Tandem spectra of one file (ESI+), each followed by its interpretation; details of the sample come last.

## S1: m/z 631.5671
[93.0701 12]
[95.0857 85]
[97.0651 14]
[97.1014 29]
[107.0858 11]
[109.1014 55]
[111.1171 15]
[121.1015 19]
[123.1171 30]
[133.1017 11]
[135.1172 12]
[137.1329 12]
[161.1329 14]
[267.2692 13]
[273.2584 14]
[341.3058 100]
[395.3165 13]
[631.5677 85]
C41H75O4+; most likely C41H76O5 as [M+H-H2O]+. No structure assigned. Estimated probability 0.91. Retention 19.6 min.
Fragment ions: 631.5677 = precursor; 395.3165 = C24H43O4+; 341.3058 = C21H41O3+; 273.2584 = C20H33+; 267.2692 = C18H35O+; 161.1329 = C12H17+; 137.1329 = C10H17+; 135.1172 = C10H15+; 133.1017 = C10H13+; 123.1171 = C9H15+; 121.1015 = C9H13+; 111.1171 = C8H15+; 109.1014 = C8H13+; 107.0858 = C8H11+; 97.1014 = C7H13+; 97.0651 = C6H9O+; 95.0857 = C7H11+; 93.0701 = C7H9+

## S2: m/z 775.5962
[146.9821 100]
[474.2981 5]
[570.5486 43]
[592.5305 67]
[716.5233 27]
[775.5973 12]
Ion formula probably C42H84N2O8P+. This scan alone may not settle the call. Estimated probability 0.74. Retention 19.6 min.
Fragment ions: 775.5973 = precursor; 716.5233 = C39H75NO8P+ (loss of C3H9N); 592.5305 = C37H70NO4+; 570.5486 = C35H72NO4+; 474.2981 = C24H45NO6P+

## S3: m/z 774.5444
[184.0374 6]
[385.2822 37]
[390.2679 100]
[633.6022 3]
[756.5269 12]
Ion formula probably C45H77NO7P+. Estimated probability 0.57. Retention 20.0 min.
Fragment ions: 184.0374 = C4H11NO5P+

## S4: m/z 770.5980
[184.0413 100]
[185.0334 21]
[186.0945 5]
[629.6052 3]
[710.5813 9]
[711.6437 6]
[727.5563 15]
Ion formula probably C44H83NO7P+. The selected precursor is its M+2 isotope peak. Retention 20.2 min.

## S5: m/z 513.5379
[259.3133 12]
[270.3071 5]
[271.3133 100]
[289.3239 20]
Reads as inorganic or metal-containing ion. This scan alone may not settle the call. Estimated probability 0.78. Retention 20.0 min.

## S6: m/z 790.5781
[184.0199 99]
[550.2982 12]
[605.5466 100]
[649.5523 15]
Ion formula probably C46H81NO7P+. This scan alone may not settle the call. Retention 19.3 min.

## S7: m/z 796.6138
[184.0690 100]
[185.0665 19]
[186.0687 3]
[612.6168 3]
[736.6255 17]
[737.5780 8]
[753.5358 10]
Ion formula probably C46H85NO7P+. The selected precursor is its M+2 isotope peak. Retention 20.2 min.

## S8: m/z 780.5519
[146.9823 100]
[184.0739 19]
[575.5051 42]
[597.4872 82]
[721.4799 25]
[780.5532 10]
C42H80NNaO8P+; most likely C42H80NO8P as [M+Na]+. No structure assigned. Likely class: Glycerophospholipids. Estimated probability 0.83. Retention 19.2 min.
Fragment ions: 780.5532 = precursor; 721.4799 = C39H71NaO8P+ (loss of C3H9N); 575.5051 = C37H67O4+; 146.9823 = C2H5NaO4P+

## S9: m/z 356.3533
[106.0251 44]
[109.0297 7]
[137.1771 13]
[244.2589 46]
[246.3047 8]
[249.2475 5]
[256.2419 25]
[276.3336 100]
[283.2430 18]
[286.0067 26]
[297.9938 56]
Ion formula probably C22H46NO2+. Much of the strong signal is not assigned to this ion. Retention 20.2 min.

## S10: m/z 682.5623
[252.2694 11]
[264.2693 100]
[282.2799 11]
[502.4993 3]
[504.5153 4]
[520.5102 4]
Probably HexCer 34:1;O2, C40H77NO8, as [M+H-H2O]+. Estimated probability 0.81. Retention 19.2 min.
Fragment ions: 504.5153 = C34H66NO+; 282.2799 = C18H36NO+; 264.2693 = C18H34N+; 252.2694 = C17H34N+

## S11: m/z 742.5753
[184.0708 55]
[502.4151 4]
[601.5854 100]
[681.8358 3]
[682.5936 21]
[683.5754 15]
Ion formula probably C42H81NO7P+. This scan alone may not settle the call. Estimated probability 0.74. Retention 20.1 min.
Fragment ions: 683.5754 = C41H80O5P+ (loss of CHNO2)

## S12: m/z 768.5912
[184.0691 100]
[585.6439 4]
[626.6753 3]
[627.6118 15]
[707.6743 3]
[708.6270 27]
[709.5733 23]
Ion formula probably C44H83NO7P+. Retention 20.1 min.

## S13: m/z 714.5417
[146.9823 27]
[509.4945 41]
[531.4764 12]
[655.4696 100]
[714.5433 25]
Probably PC O-30:0, C38H78NO7P, as [M+Na]+. Estimated probability 0.89. Retention 19.8 min.
Fragment ions: 714.5433 = precursor; 655.4696 = C35H69NaO7P+ (loss of C3H9N); 509.4945 = C33H65O3+; 146.9823 = C2H5NaO4P+

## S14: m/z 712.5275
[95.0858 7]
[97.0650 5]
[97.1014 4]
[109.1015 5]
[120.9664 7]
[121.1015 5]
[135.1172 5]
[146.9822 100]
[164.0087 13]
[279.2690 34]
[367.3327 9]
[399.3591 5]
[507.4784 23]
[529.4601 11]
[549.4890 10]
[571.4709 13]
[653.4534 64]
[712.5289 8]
Probably PC O-30:1, C38H76NO7P, as [M+Na]+. Estimated probability 0.87. Retention 19.5 min.
Fragment ions: 712.5289 = precursor; 653.4534 = C35H67NaO7P+ (loss of C3H9N); 529.4601 = C33H62NaO3+; 507.4784 = C33H63O3+; 399.3591 = C26H48NaO+; 279.2690 = C19H35O+; 164.0087 = C2H8NNaO4P+; 146.9822 = C2H5NaO4P+; 135.1172 = C10H15+; 121.1015 = C9H13+; 109.1015 = C8H13+; 97.0650 = C6H9O+; 95.0858 = C7H11+

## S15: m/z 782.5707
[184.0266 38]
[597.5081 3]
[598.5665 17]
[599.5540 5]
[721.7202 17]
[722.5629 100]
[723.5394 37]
Ion formula probably C44H81NO8P+. This scan alone may not settle the call. Retention 19.1 min.

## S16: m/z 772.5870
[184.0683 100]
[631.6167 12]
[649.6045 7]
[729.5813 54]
Ion formula probably C43H83NO8P+. Much of the strong signal is not assigned to this ion. Retention 20.2 min.

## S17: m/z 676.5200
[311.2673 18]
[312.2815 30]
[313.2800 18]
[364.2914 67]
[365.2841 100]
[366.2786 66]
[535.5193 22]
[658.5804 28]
Ion formula probably C37H73NO7P+. The selected precursor is its M+2 isotope peak. Estimated probability 0.52. Retention 20.3 min.

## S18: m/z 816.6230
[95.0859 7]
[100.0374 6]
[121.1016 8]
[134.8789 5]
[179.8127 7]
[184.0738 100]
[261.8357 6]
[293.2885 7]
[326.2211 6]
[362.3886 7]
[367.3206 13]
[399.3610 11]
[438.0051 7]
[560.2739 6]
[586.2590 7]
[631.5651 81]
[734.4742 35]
Low-mass fragments fit 121.1016 C9H13+, 95.0859 C7H11+. Retention 19.1 min.

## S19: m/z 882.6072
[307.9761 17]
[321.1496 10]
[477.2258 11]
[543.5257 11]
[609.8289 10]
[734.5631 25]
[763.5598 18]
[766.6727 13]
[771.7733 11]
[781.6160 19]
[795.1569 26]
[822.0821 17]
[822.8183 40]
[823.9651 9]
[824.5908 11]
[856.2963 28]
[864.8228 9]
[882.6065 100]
Ion formula probably C45H89NO13P+. Another ion of the same compound would help confirm this. Retention 19.1 min.

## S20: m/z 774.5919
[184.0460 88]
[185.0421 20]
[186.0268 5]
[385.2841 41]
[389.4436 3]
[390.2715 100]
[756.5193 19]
Ion formula probably C46H80NO8+. This scan alone may not settle the call. Much of the strong signal is not assigned to this ion. Retention 19.9 min.

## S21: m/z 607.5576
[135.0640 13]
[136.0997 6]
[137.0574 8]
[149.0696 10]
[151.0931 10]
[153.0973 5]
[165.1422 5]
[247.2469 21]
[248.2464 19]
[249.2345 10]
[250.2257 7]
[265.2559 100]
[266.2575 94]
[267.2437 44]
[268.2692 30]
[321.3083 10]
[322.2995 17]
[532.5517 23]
Ion formula probably C39H73O4+. The selected precursor is its M+2 isotope peak. Retention 18.9 min.

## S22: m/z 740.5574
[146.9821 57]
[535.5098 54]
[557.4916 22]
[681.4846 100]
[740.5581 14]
A weak lead: PC O-32:1, C40H80NO7P, [M+Na]+. Estimated probability 0.55. Retention 19.9 min.
Fragment ions: 740.5581 = precursor; 681.4846 = C37H71NaO7P+ (loss of C3H9N); 146.9821 = C2H5NaO4P+

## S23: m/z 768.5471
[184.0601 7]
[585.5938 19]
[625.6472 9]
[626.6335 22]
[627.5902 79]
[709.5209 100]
Ion formula probably C43H77NO8P+. The selected precursor is its M+2 isotope peak. Retention 19.5 min.

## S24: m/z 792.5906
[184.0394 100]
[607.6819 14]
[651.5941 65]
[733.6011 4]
A weak lead: PC O-38:6, C46H82NO7P, [M+H]+. This scan alone may not settle the call. Estimated probability 0.54. Retention 19.8 min.
Fragment ions: 184.0394 = C11H6NO2+

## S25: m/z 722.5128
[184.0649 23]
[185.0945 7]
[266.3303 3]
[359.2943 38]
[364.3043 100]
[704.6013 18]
Ion formula probably C41H73NO7P+. This scan alone may not settle the call. Retention 19.0 min.

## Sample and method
Sample origin: Homo sapiens
Instrument: LTQ Orbitrap Velos
Study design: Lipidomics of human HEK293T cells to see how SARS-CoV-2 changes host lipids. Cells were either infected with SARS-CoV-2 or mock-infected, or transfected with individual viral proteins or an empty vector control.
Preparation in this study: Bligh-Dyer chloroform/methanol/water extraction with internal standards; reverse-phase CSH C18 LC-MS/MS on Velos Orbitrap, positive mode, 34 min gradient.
Run details: treatment: viral protein M plasmid; material: cells; time: 48 h; strain: HEK293T
Study: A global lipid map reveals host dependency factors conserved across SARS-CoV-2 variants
